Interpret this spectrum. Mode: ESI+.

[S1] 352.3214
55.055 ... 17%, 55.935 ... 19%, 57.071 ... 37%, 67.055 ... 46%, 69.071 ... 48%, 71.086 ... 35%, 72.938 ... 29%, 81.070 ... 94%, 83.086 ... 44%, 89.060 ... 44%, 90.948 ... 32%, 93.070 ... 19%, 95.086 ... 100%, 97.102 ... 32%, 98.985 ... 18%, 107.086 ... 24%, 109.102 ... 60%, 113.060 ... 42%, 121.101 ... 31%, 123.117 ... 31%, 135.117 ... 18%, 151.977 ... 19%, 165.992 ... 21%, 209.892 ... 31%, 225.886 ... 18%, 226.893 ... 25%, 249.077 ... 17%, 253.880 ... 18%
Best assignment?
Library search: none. No formula scored well. By mass alone: 135.117 C10H15+, 123.117 C9H15+, 121.101 C9H13+, 113.060 C6H9O2+, 109.102 C8H13+, 107.086 C8H11+, 97.102 C7H13+, 95.086 C7H11+, 93.070 C7H9+, 89.060 C4H9O2+, 83.086 C6H11+, 81.070 C6H9+, 71.086 C5H11+, 69.071 C5H9+, 67.055 C5H7+, 57.071 C4H9+, 55.055 C4H7+. Commonly read as 89.060 (polyethylene glycol unit), though other structures fit. tR 904 s.

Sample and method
Source: Theonella swinhoei
Mass spectrometer: Q Exactive
Preparation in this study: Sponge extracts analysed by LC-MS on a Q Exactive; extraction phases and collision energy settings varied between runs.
Project: Theonella swinhoei (white chemotype)
Accession: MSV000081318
